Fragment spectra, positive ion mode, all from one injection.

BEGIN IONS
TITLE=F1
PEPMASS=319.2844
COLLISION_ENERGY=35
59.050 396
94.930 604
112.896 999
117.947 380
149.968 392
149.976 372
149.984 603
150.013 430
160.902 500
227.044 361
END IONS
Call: Tentative composition C18H39O4+. This ion alone may not settle the call. Some main peaks are unassigned, so the spectrum may be mixed. Retention time: 1083 s.

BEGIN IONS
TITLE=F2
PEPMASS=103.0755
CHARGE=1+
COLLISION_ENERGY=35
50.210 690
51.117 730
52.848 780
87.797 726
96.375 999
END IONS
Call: The ion is C5H11O2+. A better scan would help confirm this. Some main peaks are unassigned, so the spectrum may be mixed. Retention time: 1084 s.

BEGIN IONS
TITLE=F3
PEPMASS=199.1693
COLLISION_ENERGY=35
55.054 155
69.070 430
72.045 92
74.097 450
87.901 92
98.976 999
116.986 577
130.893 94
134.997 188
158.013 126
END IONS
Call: Tentative composition C12H23O2+. Some main peaks are unassigned, so the spectrum may be mixed. Retention time: 1084 s.

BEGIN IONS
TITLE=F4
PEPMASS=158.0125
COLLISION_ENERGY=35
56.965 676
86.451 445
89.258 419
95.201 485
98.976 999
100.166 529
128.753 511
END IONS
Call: Likely calcium adduct ion: CaC4H8NO3+. A better scan would help confirm this. Estimated probability 0.85. Retention time: 1084 s.

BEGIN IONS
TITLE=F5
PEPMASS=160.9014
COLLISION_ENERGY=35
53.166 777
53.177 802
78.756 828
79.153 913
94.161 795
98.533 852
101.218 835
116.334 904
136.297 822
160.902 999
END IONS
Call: Likely inorganic or metal-containing ion. A better scan would help confirm this. Estimated probability 0.78. Retention time: 1086 s.

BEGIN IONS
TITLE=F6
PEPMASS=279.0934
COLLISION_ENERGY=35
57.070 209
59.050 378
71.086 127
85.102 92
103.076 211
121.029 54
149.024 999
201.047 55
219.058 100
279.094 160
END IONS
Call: Tentative composition C18H16OP+. Some main peaks are unassigned, so the spectrum may be mixed. The spectrum may be mixed. Retention time: 1086 s.

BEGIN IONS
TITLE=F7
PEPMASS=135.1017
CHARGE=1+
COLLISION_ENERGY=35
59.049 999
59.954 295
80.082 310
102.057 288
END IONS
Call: Likely formula C6H14O3 ([M+H]+, ion C6H15O3+). Estimated probability 0.83. Retention time: 1087 s.
Peaks:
- m/z 59.049 C3H7O+ loss of C3H8O2
Ranked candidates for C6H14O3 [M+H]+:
- 1,2,6-Hexanetriol, OCCCCC(O)CO: 35%
- Diglyme, COCCOCCOC: 14%
- poly(propylene glycol) macromolecule, CC(O)COC(C)CO: 8%
- something else: 43%

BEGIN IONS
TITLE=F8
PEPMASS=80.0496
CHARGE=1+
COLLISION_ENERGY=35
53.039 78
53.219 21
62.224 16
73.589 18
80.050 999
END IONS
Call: The ion is C5H6N+. A better scan would help confirm this. Estimated probability 0.97. Retention time: 1087 s.
Peaks:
- m/z 53.039 C4H5+ loss of HCN
- m/z 80.050 C5H6N+ (precursor)

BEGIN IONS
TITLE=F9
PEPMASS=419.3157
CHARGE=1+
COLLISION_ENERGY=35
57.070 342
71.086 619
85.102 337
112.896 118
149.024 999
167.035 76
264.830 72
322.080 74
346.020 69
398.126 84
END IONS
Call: Ranked ion formulas (unconfirmed): C26H43O4+ (score 0.77, explains 59%). If right, neutral C26H42O4, [M+H]+. Under C26H43O4+: main product ions: 167.035 C8H7O4+, 149.024 C8H5O3+, 85.102 C6H13+, 71.086 C5H11+, 57.070 C4H9+. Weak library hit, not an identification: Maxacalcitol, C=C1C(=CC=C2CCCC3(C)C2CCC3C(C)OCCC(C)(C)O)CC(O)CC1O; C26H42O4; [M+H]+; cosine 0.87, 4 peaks. Retention time: 1088 s.

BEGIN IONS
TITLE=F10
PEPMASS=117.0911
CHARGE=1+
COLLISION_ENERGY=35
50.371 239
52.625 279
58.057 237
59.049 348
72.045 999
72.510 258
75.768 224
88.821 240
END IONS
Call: Likely formula C6H12O2 ([M+H]+, ion C6H13O2+). Some main peaks are unassigned, so the spectrum may be mixed. Retention time: 1088 s.

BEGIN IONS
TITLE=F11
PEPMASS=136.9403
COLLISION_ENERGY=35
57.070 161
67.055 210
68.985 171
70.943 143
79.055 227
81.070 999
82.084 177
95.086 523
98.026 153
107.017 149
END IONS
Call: Unassigned. The spectrum may be mixed. Retention time: 1088 s.

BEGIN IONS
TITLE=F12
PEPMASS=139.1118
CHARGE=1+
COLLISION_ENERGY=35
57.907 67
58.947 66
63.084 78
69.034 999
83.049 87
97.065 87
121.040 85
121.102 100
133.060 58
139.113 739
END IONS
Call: [M+H]+ of C9H14O; best candidate, uncertain: Isophorone, CC1=CC(=O)CC(C)(C)C1. Estimated probability 0.52. Retention time: 1089 s.
Peaks:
- m/z 69.034 C4H5O+ loss of C5H10
- m/z 83.049 C5H7O+ loss of C4H8
- m/z 97.065 C6H9O+ loss of C3H6
- m/z 121.102 C9H13+ loss of H2O
- m/z 139.113 C9H15O+ (precursor)
Ranked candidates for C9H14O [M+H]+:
- Isophorone, CC1=CC(=O)CC(C)(C)C1: 52%
- 3,4,5-trimethylcyclohex-2-en-1-one, CC1=CC(=O)CC(C)C1C: 7%
- 4-ethyl-3,4-dimethylcyclopent-2-en-1-one, CCC1(C)CC(=O)C=C1C: 5%
- 5-ethyl-3-methylcyclohex-2-en-1-one, CCC1CC(=O)C=C(C)C1: 3%
- something else: 33%

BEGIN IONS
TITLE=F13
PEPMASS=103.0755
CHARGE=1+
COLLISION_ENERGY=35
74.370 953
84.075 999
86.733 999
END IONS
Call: The ion is C5H11O2+. A better scan would help confirm this. Some main peaks are unassigned, so the spectrum may be mixed. Retention time: 1089 s.

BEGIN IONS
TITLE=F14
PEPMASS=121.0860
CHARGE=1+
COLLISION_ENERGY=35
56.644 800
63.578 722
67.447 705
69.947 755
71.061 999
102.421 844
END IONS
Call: Tentative composition C5H13O3+. A better scan would help confirm this. Some main peaks are unassigned, so the spectrum may be mixed. Retention time: 1091 s.

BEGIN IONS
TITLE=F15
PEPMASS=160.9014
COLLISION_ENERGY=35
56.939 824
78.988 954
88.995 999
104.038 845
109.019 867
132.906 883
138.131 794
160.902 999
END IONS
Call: Likely inorganic or metal-containing ion. A better scan would help confirm this. Estimated probability 0.78. Retention time: 1092 s.

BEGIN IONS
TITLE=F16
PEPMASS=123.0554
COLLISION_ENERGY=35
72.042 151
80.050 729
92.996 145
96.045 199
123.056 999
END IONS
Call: [M+H]+ of C6H6N2O; a weak lead is Isonicotinamide, NC(=O)c1ccncc1 or something close to it. Estimated probability 0.53. Retention time: 1092 s.
Peaks:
- m/z 80.050 C5H6N+ loss of HNCO
- m/z 96.045 C5H6NO+ loss of HCN
- m/z 123.056 C6H7N2O+ (precursor)
Ranked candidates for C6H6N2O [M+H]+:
- Nicotinamide, NC(=O)c1cccnc1: 30%
- Isonicotinamide, NC(=O)c1ccncc1: 30%
- something else: 40%

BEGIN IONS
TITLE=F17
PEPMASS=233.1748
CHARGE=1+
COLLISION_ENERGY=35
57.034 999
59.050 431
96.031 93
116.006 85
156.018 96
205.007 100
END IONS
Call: Tentative composition C12H25O4+. Estimated probability 0.79. Retention time: 1092 s.
Peaks:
- m/z 57.034 C3H5O+
- m/z 59.050 C3H7O+
Ranked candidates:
- 3-[3-(3-prop-2-enoxypropoxy)propoxy]propan-1-ol, C=CCOCCCOCCCOCCCO as [M+H]+: 10%
- Tetrapropylene glycol, CC(O)COC(C)COC(C)COC(C)CO as [M+H-H2O]+: 4%
- something else: 86%

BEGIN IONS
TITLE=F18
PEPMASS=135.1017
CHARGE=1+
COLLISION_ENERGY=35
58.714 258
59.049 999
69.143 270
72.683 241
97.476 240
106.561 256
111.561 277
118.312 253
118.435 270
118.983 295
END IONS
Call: Likely formula C6H14O3 ([M+H]+, ion C6H15O3+). Some main peaks are unassigned, so the spectrum may be mixed. Retention time: 1093 s.

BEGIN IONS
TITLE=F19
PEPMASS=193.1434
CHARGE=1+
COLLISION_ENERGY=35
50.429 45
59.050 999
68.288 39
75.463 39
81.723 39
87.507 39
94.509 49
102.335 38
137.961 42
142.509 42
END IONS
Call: The ion is C9H21O4+. Estimated probability 0.97. Retention time: 1093 s.
Peaks:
- m/z 59.050 C3H7O+

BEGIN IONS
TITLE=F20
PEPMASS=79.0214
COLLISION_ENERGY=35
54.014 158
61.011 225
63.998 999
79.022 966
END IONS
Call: Tentative composition C2H7OS+. Estimated probability 0.73. Retention time: 1093 s.
Peaks:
- m/z 61.011 C2H5S+ loss of H2O
- m/z 79.022 C2H7OS+ (precursor)
Ranked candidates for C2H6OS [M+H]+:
- Dimethyl sulfoxide, C[S+](C)[O-]: 13%
- 2-Mercaptoethanol, OCCS: 4%
- something else: 83%

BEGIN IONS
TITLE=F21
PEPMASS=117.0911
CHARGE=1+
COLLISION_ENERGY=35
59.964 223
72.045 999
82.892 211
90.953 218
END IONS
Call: Likely formula C6H12O2 ([M+H]+, ion C6H13O2+). Some main peaks are unassigned, so the spectrum may be mixed. Retention time: 1093 s.

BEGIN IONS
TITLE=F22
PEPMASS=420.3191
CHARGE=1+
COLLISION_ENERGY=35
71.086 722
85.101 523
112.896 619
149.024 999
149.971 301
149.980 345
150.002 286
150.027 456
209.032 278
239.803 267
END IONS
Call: The ion is C26H43O4+. What was isolated is the M+1 isotope of that ion. Retention time: 1094 s.

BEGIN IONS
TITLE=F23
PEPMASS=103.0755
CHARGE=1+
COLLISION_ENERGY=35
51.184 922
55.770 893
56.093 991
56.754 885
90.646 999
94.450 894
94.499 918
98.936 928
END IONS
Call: The ion is C5H11O2+. A better scan would help confirm this. Some main peaks are unassigned, so the spectrum may be mixed. Retention time: 1095 s.

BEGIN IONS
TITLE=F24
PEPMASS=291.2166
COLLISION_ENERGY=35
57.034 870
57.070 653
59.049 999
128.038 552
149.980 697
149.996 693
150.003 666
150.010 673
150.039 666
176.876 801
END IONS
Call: Tentative composition C15H31O5+. Some main peaks are unassigned, so the spectrum may be mixed. Retention time: 1095 s.

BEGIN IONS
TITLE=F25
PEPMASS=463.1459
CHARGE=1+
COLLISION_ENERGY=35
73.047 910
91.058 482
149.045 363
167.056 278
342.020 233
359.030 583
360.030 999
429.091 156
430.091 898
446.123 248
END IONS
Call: Likely siloxane background ion. Estimated probability 0.95. Retention time: 1096 s.

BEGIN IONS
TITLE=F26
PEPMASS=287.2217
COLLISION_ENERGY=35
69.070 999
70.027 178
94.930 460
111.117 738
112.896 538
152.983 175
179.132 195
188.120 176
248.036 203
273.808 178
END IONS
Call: [M+H]+ of C16H30O4, probably 2,2,4-Trimethyl-1,3-pentadienol diisobutyrate, CC(C)C(=O)OCC(C)(C)C(OC(=O)C(C)C)C(C)C. Some main peaks are unassigned, so the spectrum may be mixed. Retention time: 1096 s.

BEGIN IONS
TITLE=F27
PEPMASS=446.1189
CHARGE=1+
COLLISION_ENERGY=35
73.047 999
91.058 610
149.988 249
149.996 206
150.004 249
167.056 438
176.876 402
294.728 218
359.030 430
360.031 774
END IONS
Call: Likely siloxane background ion. Estimated probability 0.95. Retention time: 1097 s.

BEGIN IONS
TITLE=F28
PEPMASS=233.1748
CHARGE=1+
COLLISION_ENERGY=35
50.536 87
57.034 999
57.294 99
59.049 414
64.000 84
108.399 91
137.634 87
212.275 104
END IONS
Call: The ion is C12H25O4+. Estimated probability 0.96. Retention time: 1098 s.
Peaks:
- m/z 57.034 C3H5O+
- m/z 59.049 C3H7O+
Ranked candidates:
- Tetrapropylene glycol, CC(O)COC(C)COC(C)COC(C)CO as [M+H-H2O]+: 7%
- 3-[3-(3-prop-2-enoxypropoxy)propoxy]propan-1-ol, C=CCOCCCOCCCOCCCO as [M+H]+: 4%
- something else: 89%

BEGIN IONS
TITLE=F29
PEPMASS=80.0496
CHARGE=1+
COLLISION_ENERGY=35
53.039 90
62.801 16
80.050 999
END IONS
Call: The ion is C5H6N+. A better scan would help confirm this. Estimated probability 0.98. Retention time: 1098 s.
Peaks:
- m/z 53.039 C4H5+ loss of HCN
- m/z 80.050 C5H6N+ (precursor)

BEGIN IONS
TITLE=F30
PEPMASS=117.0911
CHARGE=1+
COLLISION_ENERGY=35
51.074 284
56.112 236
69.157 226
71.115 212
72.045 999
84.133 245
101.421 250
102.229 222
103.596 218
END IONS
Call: The ion is C6H13O2+. A better scan would help confirm this. Some main peaks are unassigned, so the spectrum may be mixed. Retention time: 1099 s.

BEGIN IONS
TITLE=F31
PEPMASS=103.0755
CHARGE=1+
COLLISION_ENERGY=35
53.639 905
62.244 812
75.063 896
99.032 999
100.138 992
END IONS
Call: Likely formula C5H10O2 ([M+H]+, ion C5H11O2+). Some main peaks are unassigned, so the spectrum may be mixed. Retention time: 1100 s.

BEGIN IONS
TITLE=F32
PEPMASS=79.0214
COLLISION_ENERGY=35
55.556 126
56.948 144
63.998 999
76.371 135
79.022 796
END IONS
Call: The ion is C2H7OS+. Estimated probability 0.99. Retention time: 1101 s.
Ranked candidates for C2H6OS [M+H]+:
- Dimethyl sulfoxide, C[S+](C)[O-]: 15%
- 2-Mercaptoethanol, OCCS: 8%
- something else: 77%

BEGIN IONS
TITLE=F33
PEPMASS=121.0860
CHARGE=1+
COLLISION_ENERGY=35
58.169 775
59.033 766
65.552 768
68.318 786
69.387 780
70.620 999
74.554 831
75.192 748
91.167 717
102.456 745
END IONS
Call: The ion is C5H13O3+. A better scan would help confirm this. Some main peaks are unassigned, so the spectrum may be mixed. Retention time: 1102 s.

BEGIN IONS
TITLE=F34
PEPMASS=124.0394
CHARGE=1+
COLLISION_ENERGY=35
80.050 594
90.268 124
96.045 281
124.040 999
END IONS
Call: Likely formula C6H5NO2 ([M+H]+, ion C6H6NO2+). A better scan would help confirm this. Estimated probability 0.78. Retention time: 1103 s.
Peaks:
- m/z 80.050 C5H6N+ loss of CO2
- m/z 96.045 C5H6NO+ loss of CO
- m/z 124.040 C6H6NO2+ (precursor)
Ranked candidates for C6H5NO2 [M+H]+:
- nicotinic acid, O=C(O)c1cccnc1: 44%
- Isonicotinic acid, O=C(O)c1ccncc1: 21%
- something else: 35%

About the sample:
Species: Vibrio cholerae
Instrument: Thermo Fusion Orbitrap
Strain: N16961 background
Material: bacterial cells
Method: hilic pos
This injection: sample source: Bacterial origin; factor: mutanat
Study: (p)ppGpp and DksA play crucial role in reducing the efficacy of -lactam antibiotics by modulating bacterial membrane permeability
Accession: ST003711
